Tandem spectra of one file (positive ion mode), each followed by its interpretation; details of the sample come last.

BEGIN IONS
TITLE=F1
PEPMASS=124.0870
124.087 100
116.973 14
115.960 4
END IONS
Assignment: Tentative composition C6H10N3+. A better scan would help confirm this. It comes off at 691 s.

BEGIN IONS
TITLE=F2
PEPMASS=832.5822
184.074 100
832.589 45 precursor
649.517 16
773.505 15
146.984 15 C4H4O4P+
651.534 6
830.573 4
125.000 4
86.098 4
650.514 4
774.531 3
627.528 3
526.330 3
185.079 3
775.519 3
341.301 3
577.527 3
774.494 3
END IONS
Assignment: Tentative composition C46H84NNaO8P+. Class: Glycerophospholipids. It comes off at 691 s.

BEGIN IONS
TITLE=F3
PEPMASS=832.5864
184.074 100
832.580 50 precursor
773.504 21
146.984 14 C4H4O4P+
649.515 14
577.518 8
830.555 8
650.522 5 C37H74NNaO4P+
185.075 5
627.519 5
283.997 4
651.540 4
629.536 4
830.480 4
771.488 3
305.979 3
282.014 3
647.503 3
END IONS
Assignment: Tentative composition C46H84NNaO8P+. It comes off at 692 s.

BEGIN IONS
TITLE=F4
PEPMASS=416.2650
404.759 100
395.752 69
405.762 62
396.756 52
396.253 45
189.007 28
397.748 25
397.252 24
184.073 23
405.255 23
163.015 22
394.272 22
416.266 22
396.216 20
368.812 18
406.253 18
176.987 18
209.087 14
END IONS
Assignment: Not annotated. It comes off at 696 s.

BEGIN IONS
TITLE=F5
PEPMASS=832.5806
184.074 100 C5H15NO4P+
832.581 37 precursor
830.566 23
146.983 12
649.517 10
647.506 10 C43H67O4+
651.538 8
773.506 7
577.521 6 C37H69O4+
774.505 5 C44H73NO8P+
185.073 5
650.514 5
627.548 4
772.492 4
575.500 4
771.493 4
86.099 3
775.525 3
END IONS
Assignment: Tentative composition C48H83NO8P+. A better scan would help confirm this. It comes off at 697 s.

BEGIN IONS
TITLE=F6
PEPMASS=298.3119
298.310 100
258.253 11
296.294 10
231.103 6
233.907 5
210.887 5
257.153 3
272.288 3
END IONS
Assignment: Tentative composition C19H40NO+. It comes off at 701 s.

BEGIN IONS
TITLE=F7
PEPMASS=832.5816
184.075 100 C12H10NO+
830.566 49
832.580 44 precursor
146.982 31
771.496 15
647.494 14 C42H65NO4+•
773.505 13
124.999 11 C2H6O4P+
649.514 9
650.529 9
651.536 8
648.503 8
284.000 6
772.502 6
577.517 5 C37H69O4+
207.999 5
86.097 5 C5H12N+
652.540 4
END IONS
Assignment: Ion C48H83NO8P+, likely [M+H]+ of C48H82NO8P; structure open. Class: Glycerophospholipids. A better scan would help confirm this. It comes off at 707 s.

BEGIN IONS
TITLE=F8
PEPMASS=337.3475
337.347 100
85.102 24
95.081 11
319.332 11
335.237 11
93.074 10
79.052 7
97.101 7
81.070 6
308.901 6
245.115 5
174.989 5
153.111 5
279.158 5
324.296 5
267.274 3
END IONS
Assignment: Tentative composition C23H45O+. Another ion of the same compound would help confirm this. It comes off at 708 s.

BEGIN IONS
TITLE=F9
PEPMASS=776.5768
184.074 100 C5H15NO4P+
774.597 20
776.585 18 precursor
146.983 8
599.504 4 C39H67O4+
478.336 4
577.509 4
385.269 4
125.001 4
164.992 3
504.352 3
723.487 3
184.041 3
86.097 2
721.467 2
185.073 2
597.486 2
476.304 2
END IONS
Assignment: A weak lead: PC 34:1;O, C42H82NO9P, [M+H]+. It comes off at 709 s.

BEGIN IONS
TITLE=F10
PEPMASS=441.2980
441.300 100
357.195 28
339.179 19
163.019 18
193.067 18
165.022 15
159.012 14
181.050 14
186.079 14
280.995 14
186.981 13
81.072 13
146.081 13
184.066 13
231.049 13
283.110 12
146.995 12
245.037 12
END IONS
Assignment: Tentative composition C26H42NaO4+. A better scan would help confirm this. Some main peaks are unassigned, so the spectrum may be mixed. It comes off at 716 s.

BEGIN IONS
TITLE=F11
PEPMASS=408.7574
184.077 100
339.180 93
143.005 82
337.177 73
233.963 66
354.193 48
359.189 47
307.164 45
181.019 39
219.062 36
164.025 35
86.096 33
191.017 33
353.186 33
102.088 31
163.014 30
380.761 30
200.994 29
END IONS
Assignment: Precursor loses CO to 380.761. By mass alone: 86.096 C5H12N+. Often a marker: 86.096 (leucine or isoleucine immonium); isomers are possible. It comes off at 721 s.

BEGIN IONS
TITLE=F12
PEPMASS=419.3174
149.024 100 C8H5O3+
127.148 57 C9H19+
167.035 28 C8H7O4+
275.171 15
357.193 12
168.035 11
184.078 10
86.098 9
417.259 9
261.123 9
417.301 8
150.020 8
376.020 8
95.090 8
369.197 8
346.247 7
367.199 7
368.199 7
END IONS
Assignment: Tentative composition C26H43O4+. Class: Benzene and substituted derivatives. It comes off at 724 s.
Possible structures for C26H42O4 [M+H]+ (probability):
Diisononyl phthalate, CC(C)CCCCCCOC(=O)c1ccccc1C(=O)OCCCCCCC(C)C (0.07)
bis(4,5,5-trimethylhexyl) benzene-1,2-dicarboxylate, CC(CCCOC(=O)c1ccccc1C(=O)OCCCC(C)C(C)(C)C)C(C)(C)C (0.06)
bis(3,4,4-trimethylhexyl) benzene-1,2-dicarboxylate, CCC(C)(C)C(C)CCOC(=O)c1ccccc1C(=O)OCCC(C)C(C)(C)CC (0.05)
Octyl decyl phthalate, CCCCCCCCCCOC(=O)c1ccccc1C(=O)OCCCCCCCC (0.05)
bis(4,5-dimethylheptyl) benzene-1,2-dicarboxylate, CCC(C)C(C)CCCOC(=O)c1ccccc1C(=O)OCCCC(C)C(C)CC (0.04)
something else (0.73)

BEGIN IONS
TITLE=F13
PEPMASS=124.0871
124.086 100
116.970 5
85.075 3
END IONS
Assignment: The ion is C6H10N3+. A better scan would help confirm this. It comes off at 727 s.

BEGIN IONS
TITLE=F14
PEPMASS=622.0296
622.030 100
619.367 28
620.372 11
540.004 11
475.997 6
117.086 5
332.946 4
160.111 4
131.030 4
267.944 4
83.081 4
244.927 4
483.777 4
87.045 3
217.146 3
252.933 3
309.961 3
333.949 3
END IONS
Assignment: By mass alone: 160.111 C11H14N+, 87.045 C4H7O2+. It comes off at 732 s.

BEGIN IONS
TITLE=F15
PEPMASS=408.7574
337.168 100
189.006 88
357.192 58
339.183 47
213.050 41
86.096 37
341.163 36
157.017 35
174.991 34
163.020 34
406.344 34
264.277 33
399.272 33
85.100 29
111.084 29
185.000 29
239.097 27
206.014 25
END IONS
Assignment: By mass alone: 86.096 C5H12N+, 85.100 C6H13+. It comes off at 733 s.

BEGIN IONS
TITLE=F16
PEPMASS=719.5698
184.074 100 C5H15NO4P+
719.567 27 precursor
577.518 21
556.530 16 C34H70NO4+
538.522 12 C34H68NO3+
578.522 10
185.077 5
557.535 5
284.294 4 C18H38NO+
124.999 3
539.527 3
266.286 3
END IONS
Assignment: Ion C39H80N2O7P+, likely [M+H]+ of C39H79N2O7P; structure open. A better scan would help confirm this. It comes off at 744 s.

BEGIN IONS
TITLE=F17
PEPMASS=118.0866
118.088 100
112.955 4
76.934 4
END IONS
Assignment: Tentative composition C5H12NO2+. It comes off at 750 s.

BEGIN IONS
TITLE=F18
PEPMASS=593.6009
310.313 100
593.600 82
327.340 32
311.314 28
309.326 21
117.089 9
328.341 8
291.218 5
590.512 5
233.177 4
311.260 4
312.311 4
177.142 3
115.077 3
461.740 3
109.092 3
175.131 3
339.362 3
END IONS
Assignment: Tentative composition C38H77N2O2+. A better scan would help confirm this. It comes off at 767 s.

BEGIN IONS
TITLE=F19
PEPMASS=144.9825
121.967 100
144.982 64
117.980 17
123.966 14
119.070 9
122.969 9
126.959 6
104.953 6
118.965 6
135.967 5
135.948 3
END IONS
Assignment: Likely inorganic or metal-containing ion. It comes off at 768 s.

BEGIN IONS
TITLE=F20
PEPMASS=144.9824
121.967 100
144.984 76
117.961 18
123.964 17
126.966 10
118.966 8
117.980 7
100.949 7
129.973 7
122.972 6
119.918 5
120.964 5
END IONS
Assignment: Likely inorganic or metal-containing ion. It comes off at 770 s.

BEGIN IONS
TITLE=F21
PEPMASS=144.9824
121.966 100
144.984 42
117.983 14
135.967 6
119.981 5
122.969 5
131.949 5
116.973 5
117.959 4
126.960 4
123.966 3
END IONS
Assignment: Tentative composition C2H7ClO3P+. A better scan would help confirm this. Some main peaks are unassigned, so the spectrum may be mixed. It comes off at 771 s.

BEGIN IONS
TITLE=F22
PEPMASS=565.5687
565.567 100 precursor
282.281 95 C18H36NO+
310.312 95 C20H40NO+
283.284 29
327.337 27 C20H43N2O+
311.313 19
309.325 14 C20H41N2+
299.303 14
281.290 10
562.326 5
310.276 5 C19H36NO2+
284.284 5
300.314 4
282.236 4
328.342 4
563.383 3
311.255 3
313.327 3
END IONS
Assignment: [M+H]+ of C36H72N2O2; probably N-[2-(hexadecanoylamino)ethyl]octadecanamide, CCCCCCCCCCCCCCCCCC(=O)NCCNC(=O)CCCCCCCCCCCCCCC or a near isomer. A better scan would help confirm this. It comes off at 775 s.
Possible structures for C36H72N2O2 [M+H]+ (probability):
N-[2-(hexadecanoylamino)ethyl]octadecanamide, CCCCCCCCCCCCCCCCCC(=O)NCCNC(=O)CCCCCCCCCCCCCCC (0.73)
something else (0.27)

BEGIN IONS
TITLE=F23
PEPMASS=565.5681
565.567 100 precursor
282.280 69 C18H36NO+
310.312 60 C20H40NO+
299.305 15 C18H39N2O+
327.338 14 C20H43N2O+
309.325 12 C20H41N2+
311.315 12
283.285 12
281.295 11 C18H37N2+
328.345 3
300.311 3
562.335 2
312.319 2
284.280 2
END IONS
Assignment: Tentatively N-[2-(hexadecanoylamino)ethyl]octadecanamide, CCCCCCCCCCCCCCCCCC(=O)NCCNC(=O)CCCCCCCCCCCCCCC or a related isomer (C36H72N2O2, [M+H]+). Class: Fatty Acyls. It comes off at 777 s.
Possible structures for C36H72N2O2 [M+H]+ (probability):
N-[2-(hexadecanoylamino)ethyl]octadecanamide, CCCCCCCCCCCCCCCCCC(=O)NCCNC(=O)CCCCCCCCCCCCCCC (0.47)
something else (0.53)

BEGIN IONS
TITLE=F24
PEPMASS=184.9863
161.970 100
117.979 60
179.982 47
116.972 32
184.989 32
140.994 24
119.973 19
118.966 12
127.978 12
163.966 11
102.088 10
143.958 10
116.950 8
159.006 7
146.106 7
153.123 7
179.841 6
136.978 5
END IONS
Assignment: Likely inorganic or metal-containing ion. It comes off at 780 s.

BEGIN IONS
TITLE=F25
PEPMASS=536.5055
518.493 100 C34H64NO2+
262.252 73 C18H32N+
282.277 63
263.254 43
264.266 24
500.486 23 C34H62NO+
250.254 18 C17H32N+
519.498 15
471.797 13
280.260 11
281.267 11
281.294 10
273.186 9
518.434 8
283.277 8
234.818 8
489.806 7
268.260 7
END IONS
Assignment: Ion C34H66NO3+, likely [M+H]+ of C34H65NO3; structure open. A better scan would help confirm this. It comes off at 780 s.

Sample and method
Species: Mus musculus
Mass spectrometer: maXis
Treatment: poly I:C, no Streptococcus
Material: fetal intestine
Project: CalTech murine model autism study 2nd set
